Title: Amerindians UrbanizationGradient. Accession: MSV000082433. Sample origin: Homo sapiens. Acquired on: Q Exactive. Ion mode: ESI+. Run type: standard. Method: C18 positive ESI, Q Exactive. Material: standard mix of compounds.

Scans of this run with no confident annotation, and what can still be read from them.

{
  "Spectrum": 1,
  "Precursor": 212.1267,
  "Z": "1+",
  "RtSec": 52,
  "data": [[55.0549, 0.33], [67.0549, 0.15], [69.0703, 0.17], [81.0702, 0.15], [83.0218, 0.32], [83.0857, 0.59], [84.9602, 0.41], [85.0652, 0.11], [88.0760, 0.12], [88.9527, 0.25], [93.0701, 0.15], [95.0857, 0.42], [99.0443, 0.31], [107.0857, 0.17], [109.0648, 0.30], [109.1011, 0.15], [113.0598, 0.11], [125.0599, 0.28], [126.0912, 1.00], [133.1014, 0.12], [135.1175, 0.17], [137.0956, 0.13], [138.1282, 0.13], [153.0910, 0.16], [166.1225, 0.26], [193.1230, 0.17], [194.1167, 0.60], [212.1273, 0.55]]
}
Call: Neutral losses: H2O to 194.1167, CH2O2 to 166.1225, C2H5NO2 to 137.0956. Fragments with one fitting formula: 166.1225 C10H16NO+, 138.1282 C9H16N+, 133.1014 C10H13+, 126.0912 C7H12NO+, 125.0599 C7H9O2+, 113.0598 C6H9O2+, 109.1011 C8H13+, 109.0648 C7H9O+, 107.0857 C8H11+, 99.0443 C5H7O2+, 95.0857 C7H11+, 93.0701 C7H9+, 88.0760 C4H10NO+, 85.0652 C5H9O+, 83.0857 C6H11+, 81.0702 C6H9+, 69.0703 C5H9+.

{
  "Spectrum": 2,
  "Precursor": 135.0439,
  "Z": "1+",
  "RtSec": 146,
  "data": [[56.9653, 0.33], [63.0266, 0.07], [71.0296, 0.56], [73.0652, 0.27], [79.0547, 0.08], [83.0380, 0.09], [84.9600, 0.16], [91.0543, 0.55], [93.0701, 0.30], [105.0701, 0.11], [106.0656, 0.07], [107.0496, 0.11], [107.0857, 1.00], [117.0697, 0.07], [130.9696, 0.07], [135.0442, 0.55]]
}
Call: Ion formula probably C8H7O2+. Possibly formed in the source.

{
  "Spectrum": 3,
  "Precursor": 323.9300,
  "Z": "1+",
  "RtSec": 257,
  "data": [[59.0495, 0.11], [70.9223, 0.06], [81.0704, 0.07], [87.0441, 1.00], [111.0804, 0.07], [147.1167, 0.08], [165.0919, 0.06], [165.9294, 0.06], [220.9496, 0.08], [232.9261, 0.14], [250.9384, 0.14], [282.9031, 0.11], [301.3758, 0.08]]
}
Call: Fragments with one fitting formula: 111.0804 C7H11O+, 87.0441 C4H7O2+, 81.0704 C6H9+, 59.0495 C3H7O+.

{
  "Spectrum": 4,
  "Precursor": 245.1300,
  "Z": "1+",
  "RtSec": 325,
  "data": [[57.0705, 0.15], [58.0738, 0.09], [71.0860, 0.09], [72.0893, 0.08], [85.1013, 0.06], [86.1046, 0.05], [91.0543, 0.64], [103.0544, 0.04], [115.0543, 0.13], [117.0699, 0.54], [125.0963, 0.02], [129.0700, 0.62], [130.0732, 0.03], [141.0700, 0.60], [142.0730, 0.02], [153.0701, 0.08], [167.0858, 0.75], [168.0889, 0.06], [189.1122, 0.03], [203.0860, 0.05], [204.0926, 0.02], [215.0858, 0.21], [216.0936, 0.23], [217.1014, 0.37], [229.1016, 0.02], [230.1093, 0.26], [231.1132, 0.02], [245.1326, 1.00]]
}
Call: Fragments with one fitting formula: 141.0700 C11H9+, 129.0700 C10H9+, 117.0699 C9H9+, 115.0543 C9H7+, 103.0544 C8H7+, 91.0543 C7H7+, 85.1013 C6H13+, 71.0860 C5H11+, 57.0705 C4H9+. Often a marker: 91.0543 (benzyl or tropylium); isomers are possible. Ranked ion formulas (unconfirmed): C17H18Na+, score 0.08.

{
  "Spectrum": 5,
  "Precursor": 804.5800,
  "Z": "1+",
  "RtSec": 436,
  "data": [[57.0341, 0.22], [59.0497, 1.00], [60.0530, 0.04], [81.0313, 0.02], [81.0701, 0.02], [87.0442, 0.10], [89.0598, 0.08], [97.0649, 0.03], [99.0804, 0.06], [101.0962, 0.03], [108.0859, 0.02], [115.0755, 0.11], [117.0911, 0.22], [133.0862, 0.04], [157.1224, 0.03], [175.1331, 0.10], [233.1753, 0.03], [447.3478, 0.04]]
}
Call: Fragments with one fitting formula: 117.0911 C6H13O2+, 115.0755 C6H11O2+, 99.0804 C6H11O+, 89.0598 C4H9O2+, 87.0442 C4H7O2+, 59.0497 C3H7O+, 57.0341 C3H5O+.

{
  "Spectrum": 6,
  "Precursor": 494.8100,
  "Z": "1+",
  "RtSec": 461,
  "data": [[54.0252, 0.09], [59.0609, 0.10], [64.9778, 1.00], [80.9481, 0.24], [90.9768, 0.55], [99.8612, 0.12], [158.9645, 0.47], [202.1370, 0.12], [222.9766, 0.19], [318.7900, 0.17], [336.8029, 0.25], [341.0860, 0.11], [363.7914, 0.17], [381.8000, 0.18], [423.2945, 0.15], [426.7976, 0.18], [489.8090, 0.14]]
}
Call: Likely inorganic or metal-containing ion.

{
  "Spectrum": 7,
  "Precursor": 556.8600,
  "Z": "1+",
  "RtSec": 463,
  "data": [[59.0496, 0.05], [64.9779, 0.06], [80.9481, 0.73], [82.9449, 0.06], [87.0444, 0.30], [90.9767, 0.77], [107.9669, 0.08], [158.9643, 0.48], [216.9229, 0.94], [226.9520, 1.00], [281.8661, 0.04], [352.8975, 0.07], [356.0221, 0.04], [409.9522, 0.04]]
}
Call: Likely inorganic or metal-containing ion.

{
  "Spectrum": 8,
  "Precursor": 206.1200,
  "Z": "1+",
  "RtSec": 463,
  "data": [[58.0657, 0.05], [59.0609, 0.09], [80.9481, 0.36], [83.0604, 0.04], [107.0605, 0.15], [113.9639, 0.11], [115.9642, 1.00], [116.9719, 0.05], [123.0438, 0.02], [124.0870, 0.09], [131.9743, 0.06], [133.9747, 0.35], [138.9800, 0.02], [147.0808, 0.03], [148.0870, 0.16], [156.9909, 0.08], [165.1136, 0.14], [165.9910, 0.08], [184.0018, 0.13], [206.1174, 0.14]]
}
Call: Not annotated.
